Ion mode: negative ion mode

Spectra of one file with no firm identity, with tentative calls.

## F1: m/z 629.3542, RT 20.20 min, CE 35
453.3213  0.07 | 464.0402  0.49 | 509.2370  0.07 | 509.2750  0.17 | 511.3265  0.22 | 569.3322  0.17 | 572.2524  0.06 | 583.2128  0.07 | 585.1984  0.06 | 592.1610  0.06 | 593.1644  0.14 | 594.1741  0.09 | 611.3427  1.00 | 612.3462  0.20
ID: Ion formula probably C32H53O12-.
Annotated peaks: m/z 611.3427 C32H51O11- (H2O lost); m/z 569.3322 C30H49O10- (C2H4O2 lost); m/z 511.3265 C28H47O8-; m/z 509.2750 C27H41O9-; m/z 453.3213 C26H45O6-

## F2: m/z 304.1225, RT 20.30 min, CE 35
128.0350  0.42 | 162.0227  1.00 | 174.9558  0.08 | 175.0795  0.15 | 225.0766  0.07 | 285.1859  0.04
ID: Ion formula probably C13H22NO5S-.
Annotated peaks: m/z 225.0766 C11H13O5- (C2H9NS lost); m/z 175.0795 C8H15O2S-; m/z 162.0227 C5H8NO3S-; m/z 128.0350 C5H6NO3-

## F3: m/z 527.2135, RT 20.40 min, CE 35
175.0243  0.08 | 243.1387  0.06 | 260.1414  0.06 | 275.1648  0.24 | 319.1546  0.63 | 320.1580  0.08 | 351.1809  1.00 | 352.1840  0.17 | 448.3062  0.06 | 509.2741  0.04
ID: Ion formula probably C25H35O12-.
Annotated peaks: m/z 351.1809 C19H27O6-; m/z 319.1546 C18H23O5-; m/z 275.1648 C17H23O3-; m/z 243.1387 C16H19O2-; m/z 175.0243 C6H7O6-

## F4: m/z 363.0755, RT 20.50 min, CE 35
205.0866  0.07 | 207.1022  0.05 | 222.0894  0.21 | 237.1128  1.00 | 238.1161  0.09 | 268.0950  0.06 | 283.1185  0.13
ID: Ion formula probably C14H19O9S-.
Annotated peaks: m/z 283.1185 C14H19O6- (SO3 lost); m/z 237.1128 C13H17O4-; m/z 222.0894 C12H14O4-•; m/z 207.1022 C12H15O3-; m/z 205.0866 C12H13O3-

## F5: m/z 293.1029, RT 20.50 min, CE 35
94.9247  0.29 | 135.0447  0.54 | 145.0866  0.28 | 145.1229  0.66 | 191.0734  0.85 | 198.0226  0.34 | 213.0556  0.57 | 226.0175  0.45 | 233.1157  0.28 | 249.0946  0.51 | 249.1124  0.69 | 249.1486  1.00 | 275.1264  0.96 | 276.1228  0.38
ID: Ion formula probably C15H17O6-. Much of the strong signal is not assigned to this ion.

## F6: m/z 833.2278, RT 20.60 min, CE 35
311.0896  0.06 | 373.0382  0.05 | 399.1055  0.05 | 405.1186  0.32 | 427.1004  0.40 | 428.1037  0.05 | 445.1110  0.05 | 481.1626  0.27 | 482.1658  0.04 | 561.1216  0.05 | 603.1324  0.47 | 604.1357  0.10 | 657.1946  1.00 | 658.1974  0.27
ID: Ion formula probably C40H42NaO18-. This ion alone may not settle the call.
Annotated peaks: m/z 657.1946 C34H34NaO12-; m/z 603.1324 C26H28NaO15-; m/z 561.1216 C24H26NaO14-; m/z 481.1626 C28H26NaO6-; m/z 445.1110 C20H22NaO10-; m/z 427.1004 C20H20NaO9-; m/z 405.1186 C20H21O9-; m/z 399.1055 C19H20NaO8-; m/z 373.0382 C12H14NaO12-; m/z 311.0896 C16H16NaO5-

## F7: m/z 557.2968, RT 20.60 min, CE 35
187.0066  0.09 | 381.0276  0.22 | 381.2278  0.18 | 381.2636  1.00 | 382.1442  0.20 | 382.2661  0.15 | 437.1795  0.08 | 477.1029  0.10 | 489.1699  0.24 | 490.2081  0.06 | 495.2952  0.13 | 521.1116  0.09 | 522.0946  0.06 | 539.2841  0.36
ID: Ion formula probably C28H45O11-.
Annotated peaks: m/z 539.2841 C28H43O10- (H2O lost); m/z 495.2952 C27H43O8- (CH2O3 lost); m/z 381.2636 C22H37O5-; m/z 381.2278 C21H33O6-

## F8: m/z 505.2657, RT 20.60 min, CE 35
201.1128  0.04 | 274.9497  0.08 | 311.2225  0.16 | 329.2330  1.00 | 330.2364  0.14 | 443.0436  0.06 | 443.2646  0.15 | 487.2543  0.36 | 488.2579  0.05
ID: Ion formula probably C24H41O11-.
Annotated peaks: m/z 487.2543 C24H39O10- (H2O lost); m/z 443.2646 C23H39O8- (CH2O3 lost); m/z 329.2330 C18H33O5-; m/z 311.2225 C18H31O4-; m/z 201.1128 C10H17O4-

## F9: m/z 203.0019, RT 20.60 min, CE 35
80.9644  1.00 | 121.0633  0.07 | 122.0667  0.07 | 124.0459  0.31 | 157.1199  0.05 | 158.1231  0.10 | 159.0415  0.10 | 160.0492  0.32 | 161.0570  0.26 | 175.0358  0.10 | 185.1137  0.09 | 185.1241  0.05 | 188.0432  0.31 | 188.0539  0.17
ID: Ion formula probably C7H7O5S-. Much of the strong signal is not assigned to this ion.

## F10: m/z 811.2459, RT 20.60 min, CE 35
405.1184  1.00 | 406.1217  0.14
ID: Ion formula probably C40H43O18-.
Annotated peaks: m/z 405.1184 C20H21O9-

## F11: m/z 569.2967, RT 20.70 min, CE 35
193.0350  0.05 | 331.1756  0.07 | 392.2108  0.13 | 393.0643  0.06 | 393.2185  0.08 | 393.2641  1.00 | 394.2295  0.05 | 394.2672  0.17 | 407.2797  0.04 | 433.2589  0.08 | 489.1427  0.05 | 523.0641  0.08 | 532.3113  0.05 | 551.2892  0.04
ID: Ion C29H45O11-, likely [M-H]- of C29H46O11; structure open.
Annotated peaks: m/z 433.2589 C25H37O6-; m/z 407.2797 C24H39O5-; m/z 393.2641 C23H37O5-; m/z 331.1756 C16H27O7-; m/z 193.0350 C6H9O7-

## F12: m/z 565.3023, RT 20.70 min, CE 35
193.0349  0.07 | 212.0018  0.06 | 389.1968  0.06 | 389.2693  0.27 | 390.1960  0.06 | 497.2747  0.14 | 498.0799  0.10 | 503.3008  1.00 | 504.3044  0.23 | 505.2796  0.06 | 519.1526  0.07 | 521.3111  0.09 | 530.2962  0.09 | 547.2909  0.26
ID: Ion formula probably C30H45O10-.
Annotated peaks: m/z 547.2909 C30H43O9- (H2O lost); m/z 521.3111 C29H45O8- (CO2 lost); m/z 505.2796 C28H41O8- (C2H4O2 lost); m/z 503.3008 C29H43O7- (CH2O3 lost); m/z 497.2747 C26H41O9- (C4H4O lost); m/z 389.2693 C24H37O4-; m/z 389.1968 C22H29O6-; m/z 193.0349 C6H9O7-

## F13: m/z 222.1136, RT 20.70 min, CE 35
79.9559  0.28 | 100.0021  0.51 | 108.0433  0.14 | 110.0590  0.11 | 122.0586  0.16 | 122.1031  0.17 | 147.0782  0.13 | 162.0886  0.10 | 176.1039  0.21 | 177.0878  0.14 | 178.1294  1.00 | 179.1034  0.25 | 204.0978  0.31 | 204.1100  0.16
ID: Ion formula probably C12H16NO3-. Much of the strong signal is not assigned to this ion.

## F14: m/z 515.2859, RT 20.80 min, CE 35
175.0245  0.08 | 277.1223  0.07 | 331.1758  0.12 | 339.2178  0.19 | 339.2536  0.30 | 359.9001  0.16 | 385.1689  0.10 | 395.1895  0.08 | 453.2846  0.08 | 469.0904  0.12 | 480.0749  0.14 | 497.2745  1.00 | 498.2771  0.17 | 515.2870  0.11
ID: Ion formula probably C26H43O10-.
Annotated peaks: m/z 515.2870 C26H43O10- (precursor); m/z 497.2745 C26H41O9- (H2O lost); m/z 453.2846 C25H41O7- (CH2O3 lost); m/z 339.2536 C20H35O4-; m/z 339.2178 C19H31O5-; m/z 331.1758 C16H27O7-; m/z 277.1223 C19H17O2-; m/z 175.0245 C6H7O6-

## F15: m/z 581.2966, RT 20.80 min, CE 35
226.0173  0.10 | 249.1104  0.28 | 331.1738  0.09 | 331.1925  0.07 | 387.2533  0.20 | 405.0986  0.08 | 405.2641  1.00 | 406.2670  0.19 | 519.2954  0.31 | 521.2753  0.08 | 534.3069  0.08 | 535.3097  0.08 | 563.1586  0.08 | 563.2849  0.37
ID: Ion formula probably C30H45O11-.
Annotated peaks: m/z 563.2849 C30H43O10- (H2O lost); m/z 521.2753 C28H41O9- (C2H4O2 lost); m/z 519.2954 C29H43O8- (CH2O3 lost); m/z 405.2641 C24H37O5-; m/z 387.2533 C24H35O4-; m/z 331.1925 C20H27O4-

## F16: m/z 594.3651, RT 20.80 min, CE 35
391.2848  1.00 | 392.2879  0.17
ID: [M-H]- of C32H53NO9; a weak lead is CC(=O)NC1C(OC2CCC3(C)C(C2)CC(O)C2C3CCC3(C)C(C(C)CCC(=O)O)CCC23)OC(CO)C(O)C1O or something close to it.
Structure candidates for C32H53NO9 [M-H]-, most likely first: CC(=O)NC1C(OC2CCC3(C)C(CCC4C3CC(O)C3(C)C(C(C)CCC(=O)O)CCC43)C2)OC(CO)C(O)C1O, p=0.16; CC(=O)NC1C(OC2CC3C4CCC(C(C)CCC(=O)O)C4(C)CCC3C3(C)CCC(O)CC23)OC(CO)C(O)C1O, p=0.12; CC(=O)NC1C(OC2CCC3(C)C(C2)CC(O)C2C3CCC3(C)C(C(C)CCC(=O)O)CCC23)OC(CO)C(O)C1O, p=0.09; CC(=O)NC1C(OC2CC3CC(O)CCC3(C)C3CCC4(C)C(C(C)CCC(=O)O)CCC4C23)OC(CO)C(O)C1O, p=0.09; something else, p=0.54
Annotated peaks: m/z 391.2848 C24H39O4-

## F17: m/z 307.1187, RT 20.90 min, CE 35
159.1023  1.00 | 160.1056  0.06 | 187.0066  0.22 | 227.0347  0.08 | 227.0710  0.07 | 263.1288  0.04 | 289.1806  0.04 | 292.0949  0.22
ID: Ion C16H19O6-, likely [M-H]- of C16H20O6; structure open.
Structure candidates for C16H20O6 [M-H]-, most likely first: Mono-(2-ethyl-5-carboxypentyl) phthalate, CCC(CCCC(=O)O)COC(=O)c1ccccc1C(=O)O, p=0.40; something else, p=0.60
Annotated peaks: m/z 292.0949 C15H16O6-•; m/z 263.1288 C15H19O4- (CO2 lost); m/z 227.0710 C14H11O3- (C2H8O3 lost); m/z 227.0347 C13H7O4- (C3H12O2 lost); m/z 159.1023 C8H15O3-

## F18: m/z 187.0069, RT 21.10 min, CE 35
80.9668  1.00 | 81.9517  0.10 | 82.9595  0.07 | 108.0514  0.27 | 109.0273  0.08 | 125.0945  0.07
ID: Ion C7H7O4S-, likely [M-H]- of C7H8O4S; structure open. Much of the strong signal is not assigned to this ion.

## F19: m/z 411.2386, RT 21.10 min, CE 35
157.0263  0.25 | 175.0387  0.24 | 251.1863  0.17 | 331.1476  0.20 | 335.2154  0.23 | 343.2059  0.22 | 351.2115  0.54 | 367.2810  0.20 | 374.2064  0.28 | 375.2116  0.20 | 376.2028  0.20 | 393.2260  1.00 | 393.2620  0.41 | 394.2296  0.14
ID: Ion formula probably C22H35O7-. Much of the strong signal is not assigned to this ion.

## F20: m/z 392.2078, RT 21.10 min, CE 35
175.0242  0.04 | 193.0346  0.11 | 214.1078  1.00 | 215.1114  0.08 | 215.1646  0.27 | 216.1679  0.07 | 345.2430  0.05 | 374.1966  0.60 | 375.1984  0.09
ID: Ion formula probably C21H30NO6-.
Annotated peaks: m/z 374.1966 C21H28NO5- (H2O lost); m/z 215.1646 C12H23O3-; m/z 214.1078 C10H16NO4-; m/z 175.0242 C6H7O6-

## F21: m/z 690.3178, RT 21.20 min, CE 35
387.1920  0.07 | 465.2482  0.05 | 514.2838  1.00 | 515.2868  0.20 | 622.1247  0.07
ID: Ion C32H52NO13S-, likely [M-H]- of C32H53NO13S; structure open.
Structure candidates for C32H53NO13S [M-H]-, most likely first: CC(CCC(=O)NCCS(=O)(=O)O)C1CCC2C3C(O)CC4CC(OC5OC(C(=O)O)C(O)C(O)C5O)CCC4(C)C3CC(O)C12C (in silico), p=0.10; something else, p=0.90
Annotated peaks: m/z 514.2838 C26H44NO7S-

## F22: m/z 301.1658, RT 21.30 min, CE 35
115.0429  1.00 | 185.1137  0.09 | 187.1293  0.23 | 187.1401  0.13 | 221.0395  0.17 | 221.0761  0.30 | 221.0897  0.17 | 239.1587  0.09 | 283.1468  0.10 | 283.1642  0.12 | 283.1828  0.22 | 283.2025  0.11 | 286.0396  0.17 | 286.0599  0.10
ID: Composition C15H25O6-; not identified further. This scan alone may not settle the call. Much of the strong signal is not assigned to this ion.

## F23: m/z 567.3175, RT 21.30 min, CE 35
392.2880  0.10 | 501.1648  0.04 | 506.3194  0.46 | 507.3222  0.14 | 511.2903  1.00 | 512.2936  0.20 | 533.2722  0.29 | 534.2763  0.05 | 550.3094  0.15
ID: Ion formula probably C30H47O10-.

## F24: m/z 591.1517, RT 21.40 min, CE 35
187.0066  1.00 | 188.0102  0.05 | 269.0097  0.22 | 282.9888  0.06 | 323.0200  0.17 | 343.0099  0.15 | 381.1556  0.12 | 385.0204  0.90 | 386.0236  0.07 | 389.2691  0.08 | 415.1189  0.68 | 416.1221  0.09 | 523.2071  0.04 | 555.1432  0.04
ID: Ion formula probably C31H27O12-.
Annotated peaks: m/z 415.1189 C25H19O6-

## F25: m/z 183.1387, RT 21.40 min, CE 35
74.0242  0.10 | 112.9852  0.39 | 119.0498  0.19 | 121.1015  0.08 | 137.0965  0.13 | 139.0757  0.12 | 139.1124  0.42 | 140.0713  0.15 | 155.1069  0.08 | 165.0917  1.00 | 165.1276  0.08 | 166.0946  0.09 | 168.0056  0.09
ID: Ion C11H19O2-, likely [M-H]- of C11H20O2; structure open. Much of the strong signal is not assigned to this ion.

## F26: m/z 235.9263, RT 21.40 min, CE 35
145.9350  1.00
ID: Likely inorganic or metal-containing ion.

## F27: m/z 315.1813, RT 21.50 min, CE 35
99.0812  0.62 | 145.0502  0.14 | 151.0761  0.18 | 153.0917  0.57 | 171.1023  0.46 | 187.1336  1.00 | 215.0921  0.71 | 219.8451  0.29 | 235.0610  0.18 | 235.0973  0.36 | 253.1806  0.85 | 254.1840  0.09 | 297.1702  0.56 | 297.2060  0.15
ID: Ion C16H27O6-, likely [M-H]- of C16H28O6; structure open.
Annotated peaks: m/z 297.1702 C16H25O5- (H2O lost); m/z 253.1806 C15H25O3- (CH2O3 lost); m/z 235.0973 C13H15O4- (C3H12O2 lost); m/z 215.0921 C10H15O5-; m/z 187.1336 C10H19O3-; m/z 171.1023 C9H15O3-; m/z 153.0917 C9H13O2-; m/z 151.0761 C9H11O2-; m/z 145.0502 C6H9O4-; m/z 99.0812 C6H11O-

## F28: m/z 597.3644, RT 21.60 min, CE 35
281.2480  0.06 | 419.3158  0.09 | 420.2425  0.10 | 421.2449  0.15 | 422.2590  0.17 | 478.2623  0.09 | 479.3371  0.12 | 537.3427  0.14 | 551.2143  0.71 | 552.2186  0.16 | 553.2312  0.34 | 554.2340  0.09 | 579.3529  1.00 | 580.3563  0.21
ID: Ion formula probably C32H53O10-.

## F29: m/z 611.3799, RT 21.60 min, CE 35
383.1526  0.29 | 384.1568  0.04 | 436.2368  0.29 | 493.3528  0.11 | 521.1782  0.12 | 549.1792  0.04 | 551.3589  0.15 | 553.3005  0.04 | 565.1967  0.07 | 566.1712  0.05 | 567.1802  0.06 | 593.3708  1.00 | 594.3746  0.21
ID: Ion formula probably C33H55O10-.
Annotated peaks: m/z 593.3708 C33H53O9- (H2O lost); m/z 553.3005 C29H45O10- (C4H10 lost); m/z 551.3589 C31H51O8- (C2H4O2 lost); m/z 493.3528 C29H49O6-
